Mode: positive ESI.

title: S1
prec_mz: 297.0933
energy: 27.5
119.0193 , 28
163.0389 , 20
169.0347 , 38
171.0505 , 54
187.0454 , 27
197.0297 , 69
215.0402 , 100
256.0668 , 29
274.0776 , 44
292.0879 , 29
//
Not annotated.

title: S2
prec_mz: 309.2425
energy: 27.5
67.0551 , 90 <C5H7+>
69.0707 , 45 <C5H9+>
79.0550 , 55 <C6H7+>
81.0706 , 81 <C6H9+>
91.0548 , 42 <C7H7+>
93.0705 , 74 <C7H9+>
95.0861 , 60 <C7H11+>
105.0703 , 40 <C8H9+>
277.2163 , 100 <C18H29O2+ (CH4O lost)>
309.2429 , 57 <C19H33O3+ (precursor)>
//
Tentatively the lipid FA 18:3;O methyl ester (C19H32O3, [M+H]+).

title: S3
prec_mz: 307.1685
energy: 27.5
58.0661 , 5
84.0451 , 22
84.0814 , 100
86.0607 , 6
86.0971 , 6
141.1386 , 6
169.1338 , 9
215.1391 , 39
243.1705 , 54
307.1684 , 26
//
Candidate ion formulas, none certain: C13H27N2O4S+ (94% of fragment height). Top candidate: [M+H]+ of C13H26N2O4S. Assuming C13H27N2O4S+: fragments: 243.1705 C12H23N2O3+, 215.1391 C10H19N2O3+, 169.1338 C9H17N2O+, 141.1386 C8H17N2+, 86.0971 C5H12N+, 86.0607 C4H8NO+, 84.0814 C5H10N+, 84.0451 C4H6NO+, 58.0661 C3H8N+.

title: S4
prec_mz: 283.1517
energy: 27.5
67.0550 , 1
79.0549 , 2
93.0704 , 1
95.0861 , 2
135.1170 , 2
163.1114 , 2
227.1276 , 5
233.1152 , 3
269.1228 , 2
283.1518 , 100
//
By mass alone: 95.0861 C7H11+, 93.0704 C7H9+, 79.0549 C6H7+. Candidate ion formulas, none certain: C13H24NaO5+ (68% of fragment height).

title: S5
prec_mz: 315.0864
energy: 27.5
167.0338 , 1
243.0663 , 1
257.0445 , 1
272.0680 , 38 <C15H12O5+•>
300.0629 , 53 <C16H12O6+•>
315.0862 , 100 <C17H15O6+ (precursor)>
//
[M+H]+ of C17H14O6; best candidate, uncertain: Pilloin, COc1cc(O)c2c(=O)cc(-c3ccc(OC)c(O)c3)oc2c1. Class: Flavonoids.
Chance of each structure for C17H14O6 [M+H]+: Pilloin, COc1cc(O)c2c(=O)cc(-c3ccc(OC)c(O)c3)oc2c1 70% | Velutin, COc1cc(O)c2c(=O)cc(-c3ccc(O)c(OC)c3)oc2c1 8% | something else 22%

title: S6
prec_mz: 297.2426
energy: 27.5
67.0551 , 32 <C5H7+>
71.0864 , 100 <C5H11+>
79.0550 , 16 <C6H7+>
81.0707 , 45 <C6H9+>
95.0861 , 31 <C7H11+>
99.0810 , 76 <C6H11O+>
147.1171 , 43 <C11H15+>
163.1485 , 16 <C12H19+>
261.2213 , 20 <C18H29O+ (2 H2O lost)>
279.2322 , 75 <C18H31O2+ (H2O lost)>
//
Tentatively the lipid FA 18:2;O (C18H32O3, [M+H]+).

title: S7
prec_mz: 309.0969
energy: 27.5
67.0551 , 11 <C5H7+>
81.0706 , 17 <C6H9+>
93.0705 , 16 <C7H9+>
95.0861 , 19 <C7H11+>
97.0290 , 61 <C5H5O2+>
117.0339 , 20 <C8H5O+>
119.0858 , 12 <C9H11+>
145.0285 , 53 <C9H5O2+>
177.0548 , 100 <C10H9O3+>
291.1949 , 19
//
Ion formula probably C15H17O7+. This spectrum alone may not be enough to confirm it.

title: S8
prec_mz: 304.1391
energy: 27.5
69.0343 , 13 <C4H5O+>
69.0707 , 36 <C5H9+>
71.0863 , 19 <C5H11+>
85.0291 , 59 <C4H5O2+>
97.0289 , 34 <C5H5O2+>
114.0916 , 18 <C6H12NO+>
127.0392 , 12 <C6H7O3+>
142.0863 , 100 <C7H12NO2+>
184.0969 , 64 <C9H14NO3+>
208.0968 , 13 <C11H14NO3+ (C2H8O4 lost)>
//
C13H22NO7+; most likely C13H21NO7 as [M+H]+. No structure assigned.

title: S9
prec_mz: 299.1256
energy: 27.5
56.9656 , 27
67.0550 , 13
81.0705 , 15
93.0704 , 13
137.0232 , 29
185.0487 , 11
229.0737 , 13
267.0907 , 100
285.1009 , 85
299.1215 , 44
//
By mass alone: 137.0232 C7H5O3+, 93.0704 C7H9+, 81.0705 C6H9+.

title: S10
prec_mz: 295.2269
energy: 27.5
67.0551 , 34 <C5H7+>
69.0707 , 37 <C5H9+>
79.0550 , 26 <C6H7+>
81.0342 , 50 <C5H5O+>
81.0705 , 35 <C6H9+>
93.0705 , 29 <C7H9+>
95.0498 , 28 <C6H7O+>
107.0860 , 21 <C8H11+>
151.1118 , 26 <C10H15O+>
277.2164 , 100 <C18H29O2+ (H2O lost)>
//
Tentatively the lipid FA 18:3;O (C18H30O3, [M+H]+).

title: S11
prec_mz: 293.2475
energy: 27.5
67.0551 , 81 <C5H7+>
69.0707 , 25 <C5H9+>
79.0549 , 14 <C6H7+>
81.0706 , 100 <C6H9+>
93.0705 , 15 <C7H9+>
95.0861 , 75 <C7H11+>
109.1016 , 44 <C8H13+>
123.1170 , 28 <C9H15+>
275.2006 , 16
293.2475 , 31 <C19H33O2+ (precursor)>
//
Tentatively the lipid FA 18:3 methyl ester (C19H32O2, [M+H]+).

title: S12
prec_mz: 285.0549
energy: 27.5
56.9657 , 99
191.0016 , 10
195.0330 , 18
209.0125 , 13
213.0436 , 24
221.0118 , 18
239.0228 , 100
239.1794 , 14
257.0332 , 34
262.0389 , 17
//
Likely calcium adduct ion: CaC13H13N2O3+.

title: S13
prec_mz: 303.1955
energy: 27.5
67.0551 , 15 <C5H7+>
81.0706 , 22 <C6H9+>
93.0705 , 25 <C7H9+>
95.0861 , 47 <C7H11+>
107.0860 , 15 <C8H11+>
109.1017 , 15 <C8H13+>
121.0651 , 14 <C8H9O+>
121.1015 , 18 <C9H13+>
257.2266 , 38
285.1853 , 100 <C19H25O2+ (H2O lost)>
//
C19H27O3+; most likely C19H26O3 as [M+H]+. No structure assigned.

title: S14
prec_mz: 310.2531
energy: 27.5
67.0551 , 5 <C5H7+>
79.0550 , 6 <C6H7+>
81.0706 , 6 <C6H9+>
91.0549 , 6 <C7H7+>
93.0705 , 7 <C7H9+>
105.0704 , 7 <C8H9+>
122.0967 , 6 <C8H12N+>
131.0858 , 6 <C10H11+>
186.1279 , 7 <C13H16N+>
310.2530 , 100 <C22H32N+ (precursor)>
//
Ion formula probably C22H32N+.

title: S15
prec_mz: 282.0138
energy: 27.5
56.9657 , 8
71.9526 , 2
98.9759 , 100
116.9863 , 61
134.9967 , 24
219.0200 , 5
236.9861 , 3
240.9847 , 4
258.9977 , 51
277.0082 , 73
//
Likely calcium adduct ion: CaC6H12NO9+.

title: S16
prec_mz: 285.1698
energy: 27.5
67.0551 , 11 <C5H7+>
79.0549 , 12 <C6H7+>
81.0342 , 100 <C5H5O+>
81.0706 , 12 <C6H9+>
83.0862 , 19 <C6H11+>
91.0549 , 14 <C7H7+>
95.0497 , 25 <C6H7O+>
111.0808 , 12 <C7H11O+>
193.1225 , 51 <C12H17O2+ (C3H8O3 lost)>
267.1589 , 17 <C15H23O4+ (H2O lost)>
//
C15H25O5+; most likely C15H24O5 as [M+H]+. No structure assigned. Class: Fatty Acyls.
Chance of each structure for C15H24O5 [M+H]+: O=C(CCCCCCCc1ccco1)OCC(O)CO (in silico) 11% | CCC=CCC1C(=O)CCC1CC(=O)OCC(O)CO 10% | something else 79%

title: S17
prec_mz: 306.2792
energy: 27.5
55.0551 , 6 <C4H7+>
67.0551 , 8 <C5H7+>
69.0707 , 7 <C5H9+>
79.0550 , 2 <C6H7+>
81.0706 , 7 <C6H9+>
83.0862 , 2 <C6H11+>
85.0529 , 2
95.0862 , 5 <C7H11+>
98.0606 , 13 <C5H8NO+>
306.2791 , 100 <C20H36NO+ (precursor)>
//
C20H36NO+; most likely C20H35NO as [M+H]+. No structure assigned.
Chance of each structure for C20H35NO [M+H]+: 2-[(8Z,11Z)-heptadeca-8,11-dienyl]-4,5-dihydro-1,3-oxazole, CCCCCC=CCC=CCCCCCCCC1=NCCO1 49% | something else 51%

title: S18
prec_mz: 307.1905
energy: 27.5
57.0344 , 90 <C3H5O+>
67.0551 , 49 <C5H7+>
81.0706 , 45 <C6H9+>
83.0499 , 72 <C5H7O+>
91.0549 , 50 <C7H7+>
93.0705 , 44 <C7H9+>
107.0496 , 88 <C7H7O+>
111.0444 , 48 <C6H7O2+>
233.1538 , 46 <C15H21O2+ (C3H6O2 lost)>
289.1800 , 100 <C18H25O3+ (H2O lost)>
//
Tentatively the lipid FA 18:5;O2 (C18H26O4, [M+H]+).

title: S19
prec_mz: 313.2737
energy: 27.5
57.0344 , 13 <C3H5O+>
57.0708 , 43 <C4H9+>
67.0551 , 9 <C5H7+>
71.0864 , 28 <C5H11+>
81.0706 , 12 <C6H9+>
83.0863 , 9 <C6H11+>
85.1019 , 16 <C6H13+>
95.0861 , 17 <C7H11+>
109.1017 , 8 <C8H13+>
313.2738 , 100 <C19H37O3+ (precursor)>
//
Probably MG 16:0, C19H38O4, as [M+H-H2O]+.

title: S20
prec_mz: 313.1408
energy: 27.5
91.0548 , 100 <C7H7+>
148.0616 , 3
151.0392 , 3
226.1088 , 59 <C12H12N5+ (C3H5NO2 lost)>
267.1359 , 6 <C14H15N6+ (CH2O2 lost)>
269.1516 , 4 <C14H17N6+ (CO2 lost)>
313.1406 , 76 <C15H17N6O2+ (precursor)>
//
[M+H]+ of C15H16N6O2; best candidate, uncertain: 2-amino-3-[6-(benzylamino)purin-9-yl]propanoic acid, NC(Cn1cnc2c(NCc3ccccc3)ncnc21)C(=O)O. Class: Carboxylic acids and derivatives.
Chance of each structure for C15H16N6O2 [M+H]+: 2-amino-3-[6-(benzylamino)purin-9-yl]propanoic acid, NC(Cn1cnc2c(NCc3ccccc3)ncnc21)C(=O)O 57% | 2-amino-3-(6-benzyl-2-imino-1H-purin-9-yl)propanoic acid, N=c1nc2c(ncn2CC(N)C(=O)O)c(Cc2ccccc2)[nH]1 5% | something else 38%

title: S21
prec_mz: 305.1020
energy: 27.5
103.0546 , 5 <C8H7+>
119.0495 , 4 <C8H7O+>
131.0493 , 21 <C9H7O+>
137.0598 , 55 <C8H9O2+>
139.0390 , 100 <C7H7O3+>
147.0441 , 21 <C9H7O2+>
175.0755 , 4
179.0705 , 5 <C10H11O3+>
221.0807 , 4
305.1021 , 4 <C16H17O6+ (precursor)>
//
[M+H]+ of C16H16O6; best candidate, uncertain: Symplocosidin, COc1cc(C2Oc3cc(O)cc(O)c3CC2O)ccc1O. Class: Flavonoids.
Chance of each structure for C16H16O6 [M+H]+: Symplocosidin, COc1cc(C2Oc3cc(O)cc(O)c3CC2O)ccc1O 56% | 4'-O-Methylcatechin, COc1ccc(C2Oc3cc(O)cc(O)c3CC2O)cc1O 10% | something else 34%

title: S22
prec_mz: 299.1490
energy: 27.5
55.0551 , 37 <C4H7+>
81.0705 , 37 <C6H9+>
91.0549 , 44 <C7H7+>
99.0081 , 44 <C4H3O3+>
105.0703 , 29 <C8H9+>
133.1013 , 70 <C10H13+>
161.0963 , 44 <C11H13O+>
179.1069 , 29 <C11H15O2+>
225.1121 , 39 <C12H17O4+ (C3H6O2 lost)>
299.1488 , 100 <C15H23O6+ (precursor)>
//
C15H23O6+; most likely C15H22O6 as [M+H]+. No structure assigned.

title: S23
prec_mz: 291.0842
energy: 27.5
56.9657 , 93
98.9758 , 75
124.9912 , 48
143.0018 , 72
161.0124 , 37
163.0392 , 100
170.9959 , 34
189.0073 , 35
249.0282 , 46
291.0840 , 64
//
Likely calcium adduct ion: CaC7H20N2O6Na+.

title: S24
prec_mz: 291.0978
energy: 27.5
123.0443 , 65 <C7H7O2+>
130.0654 , 65 <C9H8N+>
132.0810 , 26 <C9H10N+>
139.0391 , 100 <C7H7O3+>
159.0919 , 66 <C10H11N2+>
170.0601 , 26 <C11H8NO+>
185.0713 , 30 <C11H9N2O+>
188.0708 , 30 <C11H10NO2+>
227.0821 , 31 <C13H11N2O2+ (CH2O2 + H2O lost)>
245.0930 , 61 <C13H13N2O3+ (CH2O2 lost)>
//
[M+H]+ of C14H14N2O5; probably Malonyltryptophan, O=C(O)CC(=O)NC(Cc1c[nH]c2ccccc12)C(=O)O or a near isomer. Class: Carboxylic acids and derivatives.
Chance of each structure for C14H14N2O5 [M+H]+: Malonyltryptophan, O=C(O)CC(=O)NC(Cc1c[nH]c2ccccc12)C(=O)O 23% | something else 77%

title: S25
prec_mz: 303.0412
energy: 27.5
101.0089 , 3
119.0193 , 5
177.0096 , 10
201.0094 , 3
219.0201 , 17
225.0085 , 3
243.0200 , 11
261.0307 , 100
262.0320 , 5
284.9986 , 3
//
Neutral losses: C2H2O to 261.0307, C2H4O2 to 243.0200. Candidate ion formulas, none certain: C12H12N2NaO4S+ (69% of fragment height).

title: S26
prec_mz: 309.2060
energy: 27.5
67.0551 , 32 <C5H7+>
83.0499 , 43 <C5H7O+>
93.0705 , 43 <C7H9+>
95.0861 , 34 <C7H11+>
99.0446 , 38 <C5H7O2+>
111.0445 , 100 <C6H7O2+>
113.0602 , 33 <C6H9O2+>
175.1118 , 48 <C12H15O+>
193.1224 , 50 <C12H17O2+>
291.1955 , 79 <C18H27O3+ (H2O lost)>
//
Tentatively the lipid FA 18:4;O2 (C18H28O4, [M+H]+).

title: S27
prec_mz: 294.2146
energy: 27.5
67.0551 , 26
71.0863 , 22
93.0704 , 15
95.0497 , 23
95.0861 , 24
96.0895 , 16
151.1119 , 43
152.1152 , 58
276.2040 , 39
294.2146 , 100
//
Neutral losses: H2O to 276.2040. By mass alone: 95.0861 C7H11+, 93.0704 C7H9+.

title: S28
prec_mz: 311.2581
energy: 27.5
55.0551 , 39 <C4H7+>
57.0344 , 15 <C3H5O+>
57.0708 , 17 <C4H9+>
69.0707 , 45 <C5H9+>
71.0863 , 11 <C5H11+>
81.0706 , 9 <C6H9+>
83.0862 , 39 <C6H11+>
97.1017 , 27 <C7H13+>
111.1172 , 8 <C8H15+>
311.2582 , 100 <C19H35O3+ (precursor)>
//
Tentatively the lipid MG 16:1 (C19H36O4, [M+H-H2O]+).

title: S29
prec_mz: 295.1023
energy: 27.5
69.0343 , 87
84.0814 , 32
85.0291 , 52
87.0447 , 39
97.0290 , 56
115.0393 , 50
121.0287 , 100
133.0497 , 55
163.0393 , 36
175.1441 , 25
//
Neutral losses: C6H10O5 to 133.0497, C6H12O6 to 115.0393. By mass alone: 133.0497 C5H9O4+, 115.0393 C5H7O3+, 97.0290 C5H5O2+, 87.0447 C4H7O2+, 85.0291 C4H5O2+, 84.0814 C5H10N+.

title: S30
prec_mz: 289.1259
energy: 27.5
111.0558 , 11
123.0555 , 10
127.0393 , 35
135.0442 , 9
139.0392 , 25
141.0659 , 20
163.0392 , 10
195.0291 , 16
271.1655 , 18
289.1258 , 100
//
By mass alone: 141.0659 C6H9N2O2+, 123.0555 C6H7N2O+, 111.0558 C5H7N2O+.

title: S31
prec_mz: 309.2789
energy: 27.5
69.0707 , 42 <C5H9+>
81.0706 , 50 <C6H9+>
95.0861 , 40 <C7H11+>
97.0290 , 67 <C5H5O2+>
109.1016 , 24 <C8H13+>
111.0809 , 24 <C7H11O+>
117.0339 , 22
123.1171 , 22 <C9H15+>
145.0285 , 56
177.0548 , 100
//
The ion is C20H37O2+.

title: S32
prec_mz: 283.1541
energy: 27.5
79.0550 , 24 <C6H7+>
93.0705 , 31 <C7H9+>
95.0861 , 33 <C7H11+>
97.0290 , 19 <C5H5O2+>
107.0861 , 24 <C8H11+>
135.1170 , 40 <C10H15+>
145.1013 , 25 <C11H13+>
163.1119 , 53 <C11H15O+>
227.1279 , 100 <C12H19O4+ (C3H4O lost)>
283.1536 , 51 <C15H23O5+ (precursor)>
//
C15H23O5+; most likely C15H22O5 as [M+H]+. No structure assigned.

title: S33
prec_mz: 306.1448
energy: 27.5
84.0451 , 17 <C4H6NO+>
118.0654 , 4
132.0444 , 9 <C8H6NO+>
132.0809 , 14 <C9H10N+>
158.0602 , 4
160.0758 , 100 <C10H10NO+>
177.1023 , 59 <C10H13N2O+>
243.1130 , 9 <C14H15N2O2+ (CH5NO2 lost)>
289.1180 , 10 <C15H17N2O4+ (NH3 lost)>
306.1428 , 15 <C15H20N3O4+ (precursor)>
//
[M+H]+ of C15H19N3O4; best candidate, uncertain: NC(CCC(=O)NCCc1c[nH]c2ccc(O)cc12)C(=O)O. Class: Carboxylic acids and derivatives.
Chance of each structure for C15H19N3O4 [M+H]+: NC(CCC(=O)NCCc1c[nH]c2ccc(O)cc12)C(=O)O 53% | NC(=O)CCC(NCCc1c[nH]c2ccc(O)cc12)C(=O)O 9% | something else 38%

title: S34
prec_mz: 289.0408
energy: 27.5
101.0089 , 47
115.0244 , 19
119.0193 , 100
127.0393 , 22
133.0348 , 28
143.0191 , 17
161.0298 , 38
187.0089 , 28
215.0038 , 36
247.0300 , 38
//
Neutral losses: C2H2O to 247.0300.

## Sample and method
Source given for the study: Coffea arabica
MS platform: Q Exactive
Data set: Reference metabolome of Coffea arabica, several tissues, redundant spectra removed
